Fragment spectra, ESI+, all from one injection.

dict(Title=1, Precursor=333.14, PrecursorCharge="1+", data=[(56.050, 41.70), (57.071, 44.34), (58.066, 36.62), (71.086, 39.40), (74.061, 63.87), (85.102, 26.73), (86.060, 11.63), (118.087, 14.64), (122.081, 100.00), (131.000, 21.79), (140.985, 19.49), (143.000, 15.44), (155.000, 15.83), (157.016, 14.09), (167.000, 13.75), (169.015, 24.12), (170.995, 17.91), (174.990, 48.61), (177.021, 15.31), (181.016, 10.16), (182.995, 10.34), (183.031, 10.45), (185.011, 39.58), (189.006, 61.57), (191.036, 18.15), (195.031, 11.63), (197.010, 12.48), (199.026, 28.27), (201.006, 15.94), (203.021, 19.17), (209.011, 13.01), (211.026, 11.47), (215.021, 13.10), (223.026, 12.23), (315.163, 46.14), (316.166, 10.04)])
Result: Low-mass fragments fit 122.081 C4H12NO3+, 118.087 C5H12NO2+, 86.060 C4H8NO+, 85.102 C6H13+, 74.061 C3H8NO+. No formula scored well. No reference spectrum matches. RT 5.3 min.

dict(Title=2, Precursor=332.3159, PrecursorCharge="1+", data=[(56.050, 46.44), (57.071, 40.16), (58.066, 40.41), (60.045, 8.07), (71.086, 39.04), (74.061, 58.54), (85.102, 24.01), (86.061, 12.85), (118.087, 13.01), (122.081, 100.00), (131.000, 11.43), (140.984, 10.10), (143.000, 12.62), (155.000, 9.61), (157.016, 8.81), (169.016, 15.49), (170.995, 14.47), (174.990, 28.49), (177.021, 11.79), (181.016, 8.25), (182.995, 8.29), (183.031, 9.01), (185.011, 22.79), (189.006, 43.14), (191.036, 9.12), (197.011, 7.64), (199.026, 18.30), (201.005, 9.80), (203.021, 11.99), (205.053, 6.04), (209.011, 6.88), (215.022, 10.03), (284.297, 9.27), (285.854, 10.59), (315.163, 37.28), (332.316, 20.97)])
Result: Low-mass fragments fit 122.081 C4H12NO3+, 118.087 C5H12NO2+, 86.061 C4H8NO+, 85.102 C6H13+, 74.061 C3H8NO+. No formula scored well. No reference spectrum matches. RT 5.3 min.

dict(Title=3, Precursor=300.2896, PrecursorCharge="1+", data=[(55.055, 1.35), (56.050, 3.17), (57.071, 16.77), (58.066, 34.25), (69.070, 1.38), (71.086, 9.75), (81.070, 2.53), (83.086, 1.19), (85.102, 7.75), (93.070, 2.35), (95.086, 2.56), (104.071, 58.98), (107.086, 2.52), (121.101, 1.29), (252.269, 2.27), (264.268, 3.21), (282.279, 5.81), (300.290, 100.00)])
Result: Low-mass fragments fit 104.071 C4H10NO2+, 85.102 C6H13+, 71.086 C5H11+. No formula scored well. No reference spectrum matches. RT 5.3 min.

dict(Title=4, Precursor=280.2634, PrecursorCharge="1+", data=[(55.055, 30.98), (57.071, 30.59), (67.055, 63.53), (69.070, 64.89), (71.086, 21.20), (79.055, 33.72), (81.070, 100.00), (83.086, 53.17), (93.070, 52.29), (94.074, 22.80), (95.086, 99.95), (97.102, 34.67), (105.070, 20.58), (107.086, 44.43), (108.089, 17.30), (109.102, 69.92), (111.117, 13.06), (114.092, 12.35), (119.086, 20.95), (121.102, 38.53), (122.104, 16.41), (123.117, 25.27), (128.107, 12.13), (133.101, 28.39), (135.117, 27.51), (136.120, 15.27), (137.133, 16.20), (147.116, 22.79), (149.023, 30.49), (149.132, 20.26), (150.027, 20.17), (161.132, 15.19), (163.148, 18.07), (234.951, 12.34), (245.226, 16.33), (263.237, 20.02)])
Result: Low-mass fragments fit 163.148 C12H19+, 149.132 C11H17+, 137.133 C10H17+, 135.117 C10H15+, 128.107 C7H14NO+, 123.117 C9H15+, 114.092 C6H12NO+, 111.117 C8H15+, 109.102 C8H13+, 107.086 C8H11+, 97.102 C7H13+, 95.086 C7H11+, 93.070 C7H9+, 83.086 C6H11+, 81.070 C6H9+, 79.055 C6H7+, 71.086 C5H11+, 69.070 C5H9+. No formula scored well. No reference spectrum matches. RT 5.3 min.

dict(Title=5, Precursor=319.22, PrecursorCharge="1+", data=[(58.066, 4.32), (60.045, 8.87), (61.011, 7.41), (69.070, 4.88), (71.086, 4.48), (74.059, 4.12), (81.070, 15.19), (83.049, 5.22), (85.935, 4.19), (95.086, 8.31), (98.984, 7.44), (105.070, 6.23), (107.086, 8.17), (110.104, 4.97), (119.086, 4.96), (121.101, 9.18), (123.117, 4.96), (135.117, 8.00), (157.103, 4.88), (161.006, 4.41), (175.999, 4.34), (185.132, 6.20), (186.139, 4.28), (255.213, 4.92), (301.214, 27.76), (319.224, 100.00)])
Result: Low-mass fragments fit 123.117 C9H15+, 119.086 C9H11+, 107.086 C8H11+, 105.070 C8H9+, 95.086 C7H11+, 83.049 C5H7O+, 81.070 C6H9+, 69.070 C5H9+, 60.045 C2H6NO+. No formula scored well. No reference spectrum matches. RT 5.3 min.

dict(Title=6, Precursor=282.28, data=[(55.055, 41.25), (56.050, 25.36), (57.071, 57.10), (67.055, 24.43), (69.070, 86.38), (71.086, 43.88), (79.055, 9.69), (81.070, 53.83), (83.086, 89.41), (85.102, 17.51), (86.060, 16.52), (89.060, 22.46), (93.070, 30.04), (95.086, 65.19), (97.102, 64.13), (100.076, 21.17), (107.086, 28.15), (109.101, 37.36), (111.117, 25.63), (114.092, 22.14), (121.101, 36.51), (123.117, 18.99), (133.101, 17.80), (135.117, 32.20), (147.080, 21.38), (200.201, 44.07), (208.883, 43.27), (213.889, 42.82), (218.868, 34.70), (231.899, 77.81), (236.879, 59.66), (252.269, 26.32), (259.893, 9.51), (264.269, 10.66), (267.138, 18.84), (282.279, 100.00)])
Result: Low-mass fragments fit 123.117 C9H15+, 114.092 C6H12NO+, 111.117 C8H15+, 109.101 C8H13+, 100.076 C5H10NO+, 97.102 C7H13+, 95.086 C7H11+, 86.060 C4H8NO+, 85.102 C6H13+, 83.086 C6H11+, 81.070 C6H9+, 79.055 C6H7+, 71.086 C5H11+, 69.070 C5H9+, 67.055 C5H7+. No formula scored well. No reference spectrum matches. RT 5.3 min.

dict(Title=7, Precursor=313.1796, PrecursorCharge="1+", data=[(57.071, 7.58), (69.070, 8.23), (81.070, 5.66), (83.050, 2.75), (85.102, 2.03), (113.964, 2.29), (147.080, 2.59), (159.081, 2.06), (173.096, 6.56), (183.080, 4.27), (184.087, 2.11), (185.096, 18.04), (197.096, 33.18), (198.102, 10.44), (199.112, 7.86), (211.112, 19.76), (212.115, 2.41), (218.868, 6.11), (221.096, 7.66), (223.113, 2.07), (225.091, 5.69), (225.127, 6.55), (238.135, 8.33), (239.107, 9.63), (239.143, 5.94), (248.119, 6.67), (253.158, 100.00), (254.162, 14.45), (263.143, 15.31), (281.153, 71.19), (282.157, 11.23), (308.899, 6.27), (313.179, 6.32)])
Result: Low-mass fragments fit 81.070 C6H9+, 69.070 C5H9+. No formula scored well. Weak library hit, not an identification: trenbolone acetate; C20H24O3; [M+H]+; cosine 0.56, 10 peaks. RT 5.3 min.

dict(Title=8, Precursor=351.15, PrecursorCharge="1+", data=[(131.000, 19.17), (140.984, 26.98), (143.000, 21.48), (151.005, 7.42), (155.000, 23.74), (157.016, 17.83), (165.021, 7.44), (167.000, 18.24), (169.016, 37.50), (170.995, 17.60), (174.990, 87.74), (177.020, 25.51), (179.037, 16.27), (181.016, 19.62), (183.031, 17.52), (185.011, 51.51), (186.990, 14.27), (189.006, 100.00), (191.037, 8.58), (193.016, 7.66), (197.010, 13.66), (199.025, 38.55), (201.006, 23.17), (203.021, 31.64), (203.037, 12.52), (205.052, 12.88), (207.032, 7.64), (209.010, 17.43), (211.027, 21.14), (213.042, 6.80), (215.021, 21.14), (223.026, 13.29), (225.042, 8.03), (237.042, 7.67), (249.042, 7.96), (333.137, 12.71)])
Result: Reads as nickel adduct ion (NiC15H33O3S+). RT 5.3 min.

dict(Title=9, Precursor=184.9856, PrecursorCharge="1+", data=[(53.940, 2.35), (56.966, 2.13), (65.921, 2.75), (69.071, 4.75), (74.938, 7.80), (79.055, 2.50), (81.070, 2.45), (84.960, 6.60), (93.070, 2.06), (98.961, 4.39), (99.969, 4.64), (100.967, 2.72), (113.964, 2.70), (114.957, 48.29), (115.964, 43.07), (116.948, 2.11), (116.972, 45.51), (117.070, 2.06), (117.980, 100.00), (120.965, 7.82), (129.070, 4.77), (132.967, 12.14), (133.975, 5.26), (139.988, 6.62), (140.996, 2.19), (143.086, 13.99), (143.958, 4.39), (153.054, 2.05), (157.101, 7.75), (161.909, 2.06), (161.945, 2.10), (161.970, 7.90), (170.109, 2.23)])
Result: Likely inorganic or metal-containing ion. RT 5.3 min.

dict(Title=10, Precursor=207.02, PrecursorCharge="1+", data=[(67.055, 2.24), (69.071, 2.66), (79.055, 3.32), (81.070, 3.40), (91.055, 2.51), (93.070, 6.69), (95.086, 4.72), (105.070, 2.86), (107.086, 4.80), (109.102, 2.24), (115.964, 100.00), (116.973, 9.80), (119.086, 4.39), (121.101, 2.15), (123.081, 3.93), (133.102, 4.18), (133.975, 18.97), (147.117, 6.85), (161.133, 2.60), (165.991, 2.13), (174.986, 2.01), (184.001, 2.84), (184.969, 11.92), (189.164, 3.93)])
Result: Likely inorganic or metal-containing ion. A better scan would help confirm this. RT 5.4 min.

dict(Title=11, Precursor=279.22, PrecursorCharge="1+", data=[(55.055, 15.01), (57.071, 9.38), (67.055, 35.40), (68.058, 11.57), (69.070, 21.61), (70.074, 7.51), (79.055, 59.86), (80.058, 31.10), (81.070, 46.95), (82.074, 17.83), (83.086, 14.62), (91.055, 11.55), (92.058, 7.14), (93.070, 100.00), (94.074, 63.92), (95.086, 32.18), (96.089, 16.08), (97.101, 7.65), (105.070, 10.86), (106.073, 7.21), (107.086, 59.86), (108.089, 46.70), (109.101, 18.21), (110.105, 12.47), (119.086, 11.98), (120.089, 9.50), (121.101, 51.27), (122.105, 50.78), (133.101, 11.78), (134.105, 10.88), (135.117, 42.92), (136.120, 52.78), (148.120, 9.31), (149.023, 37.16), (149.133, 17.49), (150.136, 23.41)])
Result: Low-mass fragments fit 79.055 C6H7+, 69.070 C5H9+. No formula scored well. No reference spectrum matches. RT 5.4 min.

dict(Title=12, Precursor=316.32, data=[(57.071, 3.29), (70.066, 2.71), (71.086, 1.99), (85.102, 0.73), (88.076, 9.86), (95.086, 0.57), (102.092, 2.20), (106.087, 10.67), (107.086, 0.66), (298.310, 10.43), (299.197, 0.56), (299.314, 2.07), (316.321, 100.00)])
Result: Low-mass fragments fit 107.086 C8H11+, 106.087 C4H12NO2+, 102.092 C5H12NO+, 95.086 C7H11+, 88.076 C4H10NO+, 85.102 C6H13+, 71.086 C5H11+, 70.066 C4H8N+. No formula scored well. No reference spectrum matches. RT 5.4 min.

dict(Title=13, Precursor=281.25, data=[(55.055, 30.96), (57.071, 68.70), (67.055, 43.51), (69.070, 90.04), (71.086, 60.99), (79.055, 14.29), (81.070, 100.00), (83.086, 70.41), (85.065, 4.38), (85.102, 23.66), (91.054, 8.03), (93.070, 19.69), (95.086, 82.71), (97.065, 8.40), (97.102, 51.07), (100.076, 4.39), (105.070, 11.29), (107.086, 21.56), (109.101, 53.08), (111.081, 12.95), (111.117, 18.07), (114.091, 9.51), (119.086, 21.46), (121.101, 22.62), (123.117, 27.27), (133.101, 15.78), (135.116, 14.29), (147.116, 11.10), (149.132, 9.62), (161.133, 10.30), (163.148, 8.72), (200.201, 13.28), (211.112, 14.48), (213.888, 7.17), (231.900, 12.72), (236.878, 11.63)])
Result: Low-mass fragments fit 81.070 C6H9+, 79.055 C6H7+, 71.086 C5H11+, 69.070 C5H9+, 67.055 C5H7+. No formula scored well. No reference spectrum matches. RT 5.4 min.

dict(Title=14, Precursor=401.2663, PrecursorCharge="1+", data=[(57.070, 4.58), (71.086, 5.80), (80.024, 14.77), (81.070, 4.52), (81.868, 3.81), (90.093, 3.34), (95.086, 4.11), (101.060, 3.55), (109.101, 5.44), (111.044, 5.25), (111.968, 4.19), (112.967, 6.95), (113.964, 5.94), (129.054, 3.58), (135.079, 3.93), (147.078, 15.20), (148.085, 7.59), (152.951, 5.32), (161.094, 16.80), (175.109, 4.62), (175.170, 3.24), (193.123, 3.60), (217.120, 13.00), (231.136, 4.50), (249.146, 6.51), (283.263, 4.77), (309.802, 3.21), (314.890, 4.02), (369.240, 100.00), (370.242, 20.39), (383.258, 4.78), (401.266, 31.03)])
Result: Low-mass fragments fit 111.044 C6H7O2+, 109.101 C8H13+, 71.086 C5H11+. No formula scored well. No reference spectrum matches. RT 5.4 min.

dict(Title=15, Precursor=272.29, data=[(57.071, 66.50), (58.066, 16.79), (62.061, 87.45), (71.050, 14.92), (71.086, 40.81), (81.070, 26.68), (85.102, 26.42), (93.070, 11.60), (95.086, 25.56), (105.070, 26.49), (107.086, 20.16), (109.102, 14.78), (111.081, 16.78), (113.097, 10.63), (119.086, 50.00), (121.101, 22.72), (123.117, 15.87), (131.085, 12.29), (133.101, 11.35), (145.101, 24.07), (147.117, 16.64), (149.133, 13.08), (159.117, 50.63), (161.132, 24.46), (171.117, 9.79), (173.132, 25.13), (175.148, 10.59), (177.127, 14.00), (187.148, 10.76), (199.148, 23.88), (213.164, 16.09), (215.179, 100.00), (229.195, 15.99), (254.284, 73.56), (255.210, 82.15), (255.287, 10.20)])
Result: Low-mass fragments fit 71.086 C5H11+, 71.050 C4H7O+. No formula scored well. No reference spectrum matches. RT 5.4 min.

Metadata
Sample origin: Euphorbiaceae
Instrument: Q-Exactive Plus
Study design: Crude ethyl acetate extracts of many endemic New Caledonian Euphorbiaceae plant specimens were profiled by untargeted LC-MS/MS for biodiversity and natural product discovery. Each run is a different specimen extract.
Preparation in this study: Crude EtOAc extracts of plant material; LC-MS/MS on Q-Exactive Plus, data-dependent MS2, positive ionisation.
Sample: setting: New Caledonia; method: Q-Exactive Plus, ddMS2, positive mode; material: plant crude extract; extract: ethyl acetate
Dataset: New Caledonian Euphorbiaceae part2
